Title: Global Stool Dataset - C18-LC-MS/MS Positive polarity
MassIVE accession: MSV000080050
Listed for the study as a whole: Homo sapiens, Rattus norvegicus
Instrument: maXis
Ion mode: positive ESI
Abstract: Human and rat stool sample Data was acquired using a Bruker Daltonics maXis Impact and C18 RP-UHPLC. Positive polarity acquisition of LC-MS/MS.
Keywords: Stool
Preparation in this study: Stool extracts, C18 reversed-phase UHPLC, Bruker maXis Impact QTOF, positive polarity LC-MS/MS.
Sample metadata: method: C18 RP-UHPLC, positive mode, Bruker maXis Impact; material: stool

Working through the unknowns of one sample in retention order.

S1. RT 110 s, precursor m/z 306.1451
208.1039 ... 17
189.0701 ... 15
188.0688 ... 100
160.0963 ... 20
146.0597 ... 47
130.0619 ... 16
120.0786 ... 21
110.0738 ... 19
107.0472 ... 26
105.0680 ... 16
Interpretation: Tentative composition C15H20N3O4+. A better scan would help confirm this.

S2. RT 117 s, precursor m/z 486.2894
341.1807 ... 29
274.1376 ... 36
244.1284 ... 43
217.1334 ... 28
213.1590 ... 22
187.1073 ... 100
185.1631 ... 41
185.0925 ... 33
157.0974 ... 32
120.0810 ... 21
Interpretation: Small ions: 120.0810 C8H10N+. Formula: undetermined. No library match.

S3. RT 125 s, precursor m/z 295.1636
196.0947 ... 4
191.1160 ... 5
158.0958 ... 4
156.0771 ... 5
150.0774 ... 10
137.0770 ... 6
136.0750 ... 100 [C8H10NO+]
119.0479 ... 15 [C8H7O+]
110.0755 ... 8
91.0549 ... 12 [C7H7+]
Interpretation: Likely H-Tyr-Leu-OH, CC(C)CC(NC(=O)C(N)Cc1ccc(O)cc1)C(=O)O or a close isomer (C15H22N2O4, [M+H]+). Likely class: Carboxylic acids and derivatives. Estimated probability 0.89.
Ranked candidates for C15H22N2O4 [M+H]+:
- H-Tyr-Leu-OH, CC(C)CC(NC(=O)C(N)Cc1ccc(O)cc1)C(=O)O, p=0.38
- H-Tyr-Ile-OH, CCC(C)C(NC(=O)C(N)Cc1ccc(O)cc1)C(=O)O, p=0.09
- other, p=0.53

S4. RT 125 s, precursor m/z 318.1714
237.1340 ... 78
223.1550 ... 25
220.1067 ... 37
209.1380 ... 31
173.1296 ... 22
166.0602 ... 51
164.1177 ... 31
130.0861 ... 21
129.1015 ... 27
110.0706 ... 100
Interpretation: Small ions: 110.0706 C5H8N3+. Formula: undetermined. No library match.

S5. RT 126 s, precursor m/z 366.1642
277.1178 ... 22 [C14H17N2O4+ (loss of C3H7NO2)]
231.1133 ... 29 [C13H15N2O2+]
173.0916 ... 92 [C7H13N2O3+]
166.0857 ... 82 [C9H12NO2+]
159.0096 ... 27
155.0791 ... 50
121.0875 ... 23 [C8H11N+•]
120.0804 ... 100 [C8H10N+]
103.0574 ... 18
102.0552 ... 40 [C4H8NO2+]
Interpretation: [M+H]+ of C17H23N3O6; a weak lead is Glu-Ala-Phe, CC(NC(=O)C(N)CCC(=O)O)C(=O)NC(Cc1ccccc1)C(=O)O or something close to it. Estimated probability 0.52.
Ranked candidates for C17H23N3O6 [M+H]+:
- Glu-Ala-Phe, CC(NC(=O)C(N)CCC(=O)O)C(=O)NC(Cc1ccccc1)C(=O)O, p=0.18
- Ala-Glu-Phe, CC(N)C(=O)NC(CCC(=O)O)C(=O)NC(Cc1ccccc1)C(=O)O, p=0.09
- other, p=0.73

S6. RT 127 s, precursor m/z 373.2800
373.2826 ... 24 [precursor]
272.1617 ... 20 [C12H22N3O4+]
242.1831 ... 19
224.1750 ... 21 [C12H22N3O+]
215.1396 ... 25 [C10H19N2O3+]
197.1623 ... 43
142.0835 ... 18
129.1016 ... 100 [C6H13N2O+]
120.0792 ... 20
110.0704 ... 22 [C5H8N3+]
Interpretation: Likely formula C18H36N4O4 ([M+H]+, ion C18H37N4O4+). A better scan would help confirm this. Estimated probability 0.87.
Ranked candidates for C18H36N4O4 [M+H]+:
- Lys-Leu-Leu, CC(C)CC(NC(=O)C(CC(C)C)NC(=O)C(N)CCCCN)C(=O)O, p=0.19
- Lys-Ile-Leu, CCC(C)C(NC(=O)C(N)CCCCN)C(=O)NC(CC(C)C)C(=O)O, p=0.07
- Lys-Leu-Ile, CCC(C)C(NC(=O)C(CC(C)C)NC(=O)C(N)CCCCN)C(=O)O, p=0.03
- other, p=0.71

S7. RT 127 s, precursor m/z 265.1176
202.1209 ... 8
177.0560 ... 9
166.0861 ... 8 [C9H12NO2+ (loss of C4H5NO2)]
136.0746 ... 10 [C8H10NO+]
131.0506 ... 9
130.0495 ... 100 [C5H8NO3+]
120.0808 ... 50 [C8H10N+]
116.0697 ... 11 [C5H10NO2+]
103.0537 ... 11 [C8H7+]
91.0536 ... 12 [C7H7+]
Interpretation: [M+H]+ of C13H16N2O4; best candidate, uncertain: Phenylacetylglutamine, NC(=O)CCC(NC(=O)Cc1ccccc1)C(=O)O. Likely class: Carboxylic acids and derivatives. Estimated probability 0.57.
Ranked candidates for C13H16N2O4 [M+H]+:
- Phenylacetylglutamine, NC(=O)CCC(NC(=O)Cc1ccccc1)C(=O)O, p=0.57
- other, p=0.43

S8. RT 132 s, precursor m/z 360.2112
215.1379 ... 100 [C10H19N2O3+]
199.1086 ... 17 [C9H15N2O3+]
197.1282 ... 55 [C10H17N2O2+]
177.0218 ... 21
170.1159 ... 35
129.1009 ... 19 [C6H13N2O+]
129.0642 ... 46
120.0807 ... 24 [C8H10N+]
116.0728 ... 19
102.0548 ... 16 [C4H8NO2+]
Interpretation: Likely formula C16H29N3O6 ([M+H]+, ion C16H30N3O6+). A better scan would help confirm this. Estimated probability 0.84.

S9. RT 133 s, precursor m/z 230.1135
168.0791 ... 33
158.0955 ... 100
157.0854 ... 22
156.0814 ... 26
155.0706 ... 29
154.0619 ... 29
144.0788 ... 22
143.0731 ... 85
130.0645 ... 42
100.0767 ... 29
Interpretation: Tentative composition C9H16N3O4+. This spectrum alone may not be enough to confirm it. Some main peaks are unassigned, so the spectrum may be mixed.

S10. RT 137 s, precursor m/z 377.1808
260.1385 ... 78 [C14H18N3O2+]
170.0599 ... 52 [C11H8NO+]
159.0902 ... 92 [C10H11N2+]
158.0837 ... 46 [C10H10N2+•]
156.0763 ... 100 [C6H10N3O2+]
144.0784 ... 62
132.0801 ... 68 [C9H10N+]
130.0647 ... 49 [C9H8N+]
129.0663 ... 70 [C5H9N2O2+]
110.0707 ... 54 [C5H8N3+]
Interpretation: [M+H]+ of C18H24N4O5; a weak lead is CC(NC(=O)C(Cc1c[nH]c2ccccc12)NC(=O)C(N)C(C)O)C(=O)O or something close to it. Estimated probability 0.52.
Ranked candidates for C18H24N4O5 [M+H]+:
- CC(NC(=O)C(Cc1c[nH]c2ccccc12)NC(=O)C(N)C(C)O)C(=O)O, p=0.41
- other, p=0.59

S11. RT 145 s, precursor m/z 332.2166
231.1696 ... 13 [C11H23N2O3+]
201.1238 ... 7 [C9H17N2O3+]
187.1439 ... 25 [C9H19N2O2+]
174.1302 ... 9
173.1281 ... 100 [C8H17N2O2+]
142.1211 ... 6
129.1011 ... 16 [C6H13N2O+]
128.1068 ... 28 [C7H14NO+]
110.0965 ... 7 [C7H12N+]
101.0705 ... 17 [C4H9N2O+]
Interpretation: Likely formula C15H29N3O5 ([M+H]+, ion C15H30N3O5+). Estimated probability 0.94.
Ranked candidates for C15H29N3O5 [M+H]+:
- Thr-Val-Ile, CCC(C)C(NC(=O)C(NC(=O)C(N)C(C)O)C(C)C)C(=O)O, p=0.19
- Thr-Val-Leu, CC(C)CC(NC(=O)C(NC(=O)C(N)C(C)O)C(C)C)C(=O)O, p=0.17
- other, p=0.64

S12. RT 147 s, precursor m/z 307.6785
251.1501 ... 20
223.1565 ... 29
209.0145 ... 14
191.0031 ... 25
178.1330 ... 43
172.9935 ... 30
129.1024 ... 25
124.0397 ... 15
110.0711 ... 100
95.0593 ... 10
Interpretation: Formula: undetermined. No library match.

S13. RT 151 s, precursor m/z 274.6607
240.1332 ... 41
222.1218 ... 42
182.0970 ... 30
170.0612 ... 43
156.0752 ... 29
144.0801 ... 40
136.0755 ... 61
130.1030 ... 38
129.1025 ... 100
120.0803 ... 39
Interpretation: Formula: undetermined. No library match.

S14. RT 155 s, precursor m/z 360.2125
231.1706 ... 19 [C11H23N2O3+]
225.1173 ... 13
216.1423 ... 18
215.1387 ... 100 [C10H19N2O3+]
197.1286 ... 68 [C10H17N2O2+]
170.1164 ... 31 [C9H16NO2+]
141.0655 ... 14 [C6H9N2O2+]
129.0653 ... 12 [C5H9N2O2+]
118.0866 ... 13 [C5H12NO2+]
102.0554 ... 16 [C4H8NO2+]
Interpretation: Tentative composition C16H30N3O6+. Estimated probability 0.80.
Ranked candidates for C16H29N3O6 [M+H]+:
- Leu-Glu-Val, CC(C)CC(N)C(=O)NC(CCC(=O)O)C(=O)NC(C(=O)O)C(C)C, p=0.12
- Glu-Ile-Val, CCC(C)C(NC(=O)C(N)CCC(=O)O)C(=O)NC(C(=O)O)C(C)C, p=0.06
- Ile-Glu-Val, CCC(C)C(N)C(=O)NC(CCC(=O)O)C(=O)NC(C(=O)O)C(C)C, p=0.05
- Glu-Leu-Val, CC(C)CC(NC(=O)C(N)CCC(=O)O)C(=O)NC(C(=O)O)C(C)C, p=0.04
- other, p=0.73

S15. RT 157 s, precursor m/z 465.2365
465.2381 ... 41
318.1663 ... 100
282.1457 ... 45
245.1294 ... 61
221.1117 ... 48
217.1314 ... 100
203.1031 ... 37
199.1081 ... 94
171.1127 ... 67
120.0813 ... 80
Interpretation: Small ions: 120.0813 C8H10N+. Formula: undetermined. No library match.

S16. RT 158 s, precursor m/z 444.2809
288.1547 ... 47 [C12H22N3O5+]
229.1551 ... 83 [C11H21N2O3+]
201.1257 ... 47
199.1432 ... 89 [C10H19N2O2+]
175.1079 ... 66 [C7H15N2O3+]
171.1486 ... 100 [C9H19N2O+]
155.0769 ... 48
129.0648 ... 55 [C5H9N2O2+]
116.0676 ... 49
110.0712 ... 70 [C5H8N3+]
Interpretation: Likely formula C20H37N5O6 ([M+H]+, ion C20H38N5O6+). A better scan would help confirm this. Estimated probability 0.84.
Ranked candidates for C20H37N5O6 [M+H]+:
- CC(NC(=O)C(NC(=O)C(N)C(C)C)C(C)C)C(=O)NCC(=O)NC(C(=O)O)C(C)C (in silico), p=0.15
- other, p=0.85

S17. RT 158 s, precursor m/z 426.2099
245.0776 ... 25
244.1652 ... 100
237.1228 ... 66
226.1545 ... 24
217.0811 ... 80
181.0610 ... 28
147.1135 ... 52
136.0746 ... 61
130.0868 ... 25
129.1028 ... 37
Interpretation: Small ions: 130.0868 C6H12NO2+, 129.1028 C6H13N2O+. Formula: undetermined. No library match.

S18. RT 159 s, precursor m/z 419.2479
270.1438 ... 40 [C12H20N3O4+]
231.1691 ... 56 [C11H23N2O3+]
189.0862 ... 73 [C7H13N2O4+]
187.0709 ... 62 [C7H11N2O4+]
173.1273 ... 47 [C8H17N2O2+]
171.0758 ... 100 [C7H11N2O3+]
161.0917 ... 83 [C6H13N2O3+]
159.0761 ... 67 [C6H11N2O3+]
151.0388 ... 46 [C8H7O3+]
116.0702 ... 72 [C5H10NO2+]
Interpretation: Likely formula C18H34N4O7 ([M+H]+, ion C18H35N4O7+). A better scan would help confirm this. Estimated probability 0.84.
Ranked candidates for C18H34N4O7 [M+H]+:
- CC(C)CC(NC(=O)C(NC(=O)C(NC(=O)C(N)CO)C(C)O)C(C)C)C(=O)O, p=0.18
- CCC(C)C(NC(=O)C(NC(=O)C(NC(=O)C(N)CO)C(C)O)C(C)C)C(=O)O (in silico), p=0.03
- other, p=0.79

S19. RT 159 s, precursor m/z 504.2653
316.1482 ... 31 [C13H22N3O6+]
312.1902 ... 14 [C15H26N3O4+]
229.1512 ... 17
229.1187 ... 26 [C10H17N2O4+]
215.1391 ... 12 [C10H19N2O3+]
203.1024 ... 16 [C8H15N2O4+]
202.1249 ... 11
201.1228 ... 79 [C9H17N2O3+]
173.1286 ... 100 [C8H17N2O2+]
155.0809 ... 11 [C7H11N2O2+]
Interpretation: Tentative composition C21H38N5O9+. A better scan would help confirm this. Estimated probability 0.72.

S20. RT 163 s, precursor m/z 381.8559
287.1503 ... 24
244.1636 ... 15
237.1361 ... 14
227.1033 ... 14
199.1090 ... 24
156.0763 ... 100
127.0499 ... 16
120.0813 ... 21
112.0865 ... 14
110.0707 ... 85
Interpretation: Small ions: 120.0813 C8H10N+. Formula: undetermined. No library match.

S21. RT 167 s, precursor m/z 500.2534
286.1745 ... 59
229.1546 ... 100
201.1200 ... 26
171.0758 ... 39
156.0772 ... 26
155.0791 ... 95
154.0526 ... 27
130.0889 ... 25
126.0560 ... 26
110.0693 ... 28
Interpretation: Small ions: 171.0758 C7H11N2O3+. Formula: undetermined. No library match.

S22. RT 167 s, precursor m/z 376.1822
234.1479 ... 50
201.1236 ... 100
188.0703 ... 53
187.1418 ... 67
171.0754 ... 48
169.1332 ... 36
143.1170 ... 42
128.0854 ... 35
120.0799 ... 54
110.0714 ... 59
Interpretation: Small ions: 120.0799 C8H10N+. Formula: undetermined. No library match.

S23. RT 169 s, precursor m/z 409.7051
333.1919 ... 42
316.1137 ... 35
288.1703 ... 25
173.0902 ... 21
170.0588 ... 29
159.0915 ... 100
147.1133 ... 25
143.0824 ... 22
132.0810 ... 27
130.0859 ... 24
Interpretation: Small ions: 132.0810 C9H10N+. Formula: undetermined. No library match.

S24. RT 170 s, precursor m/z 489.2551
341.1828 ... 71
259.0923 ... 68 [C10H15N2O6+]
245.1268 ... 58 [C14H17N2O2+]
244.1294 ... 100 [C10H18N3O4+]
243.1320 ... 48 [C11H19N2O4+]
231.0977 ... 75 [C9H15N2O5+]
217.1320 ... 66 [C13H17N2O+]
201.1237 ... 46 [C9H17N2O3+]
197.1269 ... 42 [C10H17N2O2+]
147.0753 ... 53 [C5H11N2O3+]
Interpretation: Likely formula C21H36N4O9 ([M+H]+, ion C21H37N4O9+). Estimated probability 0.75.
Ranked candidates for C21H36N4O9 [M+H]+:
- CC(C)CC(NC(=O)C(CCC(=O)O)NC(=O)C(N)CCC(=O)O)C(=O)NC(C(=O)O)C(C)C (in silico), p=0.08
- CCC(C)C(NC(=O)C(CCC(=O)O)NC(=O)C(N)CCC(=O)O)C(=O)NC(C(=O)O)C(C)C (in silico), p=0.05
- other, p=0.87

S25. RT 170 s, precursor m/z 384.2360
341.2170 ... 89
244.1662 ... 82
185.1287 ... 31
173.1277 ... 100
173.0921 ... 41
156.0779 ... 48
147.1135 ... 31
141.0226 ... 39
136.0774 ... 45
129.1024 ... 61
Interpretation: Formula: undetermined. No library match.

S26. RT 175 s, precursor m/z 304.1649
287.1389 ... 18 [C16H19N2O3+ (loss of NH3)]
189.0713 ... 16
188.0708 ... 100 [C11H10NO2+]
176.9972 ... 15
170.0600 ... 16 [C11H8NO+]
166.9791 ... 30
159.0918 ... 39 [C10H11N2+]
146.0597 ... 81 [C9H8NO+]
144.0808 ... 30 [C10H10N+]
100.0751 ... 21 [C5H10NO+]
Interpretation: [M+H]+ of C16H21N3O3; a weak lead is Val-trp, CC(C)C(N)C(=O)NC(Cc1c[nH]c2ccccc12)C(=O)O or something close to it. Likely class: Carboxylic acids and derivatives. Estimated probability 0.57.
Ranked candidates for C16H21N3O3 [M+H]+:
- Val-trp, CC(C)C(N)C(=O)NC(Cc1c[nH]c2ccccc12)C(=O)O, p=0.57
- 2-(2-aminopentanoylamino)-3-(1H-indol-3-yl)propanoic acid, CCCC(N)C(=O)NC(Cc1c[nH]c2ccccc12)C(=O)O, p=0.07
- tryptophylvaline, CC(C)C(NC(=O)C(N)Cc1c[nH]c2ccccc12)C(=O)O, p=0.04
- other, p=0.32

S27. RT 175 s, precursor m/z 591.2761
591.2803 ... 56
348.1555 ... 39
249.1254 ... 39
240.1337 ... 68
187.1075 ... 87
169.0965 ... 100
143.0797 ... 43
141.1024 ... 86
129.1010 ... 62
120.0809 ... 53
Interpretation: Small ions: 120.0809 C8H10N+. Formula: undetermined. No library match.

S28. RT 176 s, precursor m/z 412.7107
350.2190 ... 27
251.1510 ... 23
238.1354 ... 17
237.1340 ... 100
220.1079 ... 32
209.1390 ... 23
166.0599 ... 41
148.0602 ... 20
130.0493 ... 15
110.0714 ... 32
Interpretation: Small ions: 130.0493 C5H8NO3+. Formula: undetermined. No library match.

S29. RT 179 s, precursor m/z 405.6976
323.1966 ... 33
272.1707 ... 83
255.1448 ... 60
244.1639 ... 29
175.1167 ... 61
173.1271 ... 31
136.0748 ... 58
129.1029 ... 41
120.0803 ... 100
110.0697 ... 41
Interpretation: Small ions: 129.1029 C6H13N2O+, 120.0803 C8H10N+. Formula: undetermined. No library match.

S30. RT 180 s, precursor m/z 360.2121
243.1346 ... 51 [C11H19N2O4+]
202.1233 ... 32
201.1223 ... 100 [C9H17N2O3+]
197.1285 ... 57 [C10H17N2O2+]
178.0856 ... 32 [C10H12NO2+]
136.0754 ... 77 [C8H10NO+]
132.1005 ... 45 [C6H14NO2+]
129.1017 ... 92 [C6H13N2O+]
120.0807 ... 35 [C8H10N+]
110.0707 ... 36 [C5H8N3+]
Interpretation: Tentative composition C16H30N3O6+. Estimated probability 0.54.
Ranked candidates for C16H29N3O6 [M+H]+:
- Asp-Leu-Leu, CC(C)CC(NC(=O)C(CC(C)C)NC(=O)C(N)CC(=O)O)C(=O)O, p=0.05
- Ile-Glu-Val, CCC(C)C(N)C(=O)NC(CCC(=O)O)C(=O)NC(C(=O)O)C(C)C, p=0.04
- Leu-Glu-Val, CC(C)CC(N)C(=O)NC(CCC(=O)O)C(=O)NC(C(=O)O)C(C)C, p=0.03
- other, p=0.88

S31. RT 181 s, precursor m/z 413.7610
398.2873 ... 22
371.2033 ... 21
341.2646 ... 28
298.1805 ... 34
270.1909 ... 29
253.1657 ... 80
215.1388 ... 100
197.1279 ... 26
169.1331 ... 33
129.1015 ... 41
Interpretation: Formula: undetermined. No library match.

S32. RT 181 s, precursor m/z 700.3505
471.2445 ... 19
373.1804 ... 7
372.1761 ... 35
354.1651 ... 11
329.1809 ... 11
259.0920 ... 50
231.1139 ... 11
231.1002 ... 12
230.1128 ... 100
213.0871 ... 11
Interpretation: [M+H]+ of C30H49N7O12; a weak lead is CCC(C)C(NC(=O)C(CCC(=O)O)NC(=O)C(N)CCC(=O)O)C(=O)NC(C(=O)N1CCCC1C(=O)NC(CC(N)=O)C(=O)O)C(C)C or something close to it. Estimated probability 0.52.
Ranked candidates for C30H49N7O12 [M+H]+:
- CCC(C)C(NC(=O)C(CCC(=O)O)NC(=O)C(N)CCC(=O)O)C(=O)NC(C(=O)N1CCCC1C(=O)NC(CC(N)=O)C(=O)O)C(C)C, p=0.33
- other, p=0.67

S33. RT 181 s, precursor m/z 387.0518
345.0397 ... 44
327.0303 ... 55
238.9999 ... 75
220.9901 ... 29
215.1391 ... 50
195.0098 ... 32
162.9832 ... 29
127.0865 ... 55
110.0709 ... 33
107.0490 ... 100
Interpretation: Mass differences fit C2H2O to 345.0397, C2H4O2 to 327.0303. Formula: undetermined. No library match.

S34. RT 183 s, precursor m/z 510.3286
482.1998 ... 13
239.1138 ... 9 [C10H15N4O3+]
230.1131 ... 40 [C9H16N3O4+]
214.1262 ... 11
213.1231 ... 100 [C10H17N2O3+]
213.0865 ... 9 [C9H13N2O4+]
199.1441 ... 26 [C10H19N2O2+]
171.1489 ... 27 [C9H19N2O+]
116.0705 ... 10 [C5H10NO2+]
110.0709 ... 15 [C5H8N3+]
Interpretation: Likely formula C25H43N5O6 ([M+H]+, ion C25H44N5O6+). Likely class: Polypeptides. Estimated probability 0.89.
Ranked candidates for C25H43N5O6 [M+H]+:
- CC(C)C(N)C(=O)NC(C(=O)NC(C(=O)N1CCCC1C(=O)N1CCCC1C(=O)O)C(C)C)C(C)C, p=0.40
- other, p=0.60
